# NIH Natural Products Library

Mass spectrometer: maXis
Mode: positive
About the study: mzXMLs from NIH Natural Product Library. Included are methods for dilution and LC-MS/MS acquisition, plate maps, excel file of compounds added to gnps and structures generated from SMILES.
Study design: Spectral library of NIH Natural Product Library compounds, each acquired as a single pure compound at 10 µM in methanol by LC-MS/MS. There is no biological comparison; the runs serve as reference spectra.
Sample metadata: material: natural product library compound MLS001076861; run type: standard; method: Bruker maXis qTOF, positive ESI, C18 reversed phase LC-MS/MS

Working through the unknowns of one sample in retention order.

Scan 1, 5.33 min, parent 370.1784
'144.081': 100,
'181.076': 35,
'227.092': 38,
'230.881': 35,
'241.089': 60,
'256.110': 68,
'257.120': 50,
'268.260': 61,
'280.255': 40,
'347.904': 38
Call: The ion is C20H24N3O4+. This scan alone may not settle the call. Much of the strong signal is not assigned to this ion.

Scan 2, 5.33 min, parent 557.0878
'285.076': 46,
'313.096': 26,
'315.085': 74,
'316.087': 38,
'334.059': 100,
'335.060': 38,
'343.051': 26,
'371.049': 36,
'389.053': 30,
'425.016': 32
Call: Formula candidates: C24H22NaO14+ (score 0.24, explains 100%).

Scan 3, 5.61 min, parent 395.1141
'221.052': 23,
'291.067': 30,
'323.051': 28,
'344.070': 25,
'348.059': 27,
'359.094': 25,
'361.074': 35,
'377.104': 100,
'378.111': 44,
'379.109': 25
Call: Best ion formula, uncertain: C23H17FN2NaO2+. Another ion of the same compound would help confirm this.
Assigned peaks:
- 377.104: C23H15FN2NaO+

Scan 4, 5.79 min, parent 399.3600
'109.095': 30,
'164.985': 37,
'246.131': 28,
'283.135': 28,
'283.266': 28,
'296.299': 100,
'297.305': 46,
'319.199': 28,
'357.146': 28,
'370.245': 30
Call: Best ion formula, uncertain: C23H47N2O3+. Much of the strong signal is not assigned to this ion.

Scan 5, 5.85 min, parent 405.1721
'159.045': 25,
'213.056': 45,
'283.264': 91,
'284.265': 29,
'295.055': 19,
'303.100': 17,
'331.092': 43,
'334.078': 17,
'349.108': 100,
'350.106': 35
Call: [M+H]+ of C25H24O5; probably osajin, CC(C)=CCc1c2c(c3occ(-c4ccc(O)cc4)c(=O)c3c1O)C=CC(C)(C)O2 or a near isomer. Much of the strong signal is not assigned to this ion.

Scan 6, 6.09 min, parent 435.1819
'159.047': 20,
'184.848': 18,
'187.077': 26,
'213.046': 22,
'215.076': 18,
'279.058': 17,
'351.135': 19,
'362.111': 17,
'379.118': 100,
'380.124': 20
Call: Best ion formula, uncertain: C26H27O6+.

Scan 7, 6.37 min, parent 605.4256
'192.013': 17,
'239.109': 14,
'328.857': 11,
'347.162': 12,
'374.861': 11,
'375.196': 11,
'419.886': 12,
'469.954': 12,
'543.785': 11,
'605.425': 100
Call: Best ion formula, uncertain: C30H62NaO10+. Another ion of the same compound would help confirm this.

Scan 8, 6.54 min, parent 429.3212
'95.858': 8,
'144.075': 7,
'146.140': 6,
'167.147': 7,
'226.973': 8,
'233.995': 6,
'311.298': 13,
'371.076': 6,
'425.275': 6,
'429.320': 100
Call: By mass alone: 146.140 C5H16N5+, 144.075 C5H10N3O2+.
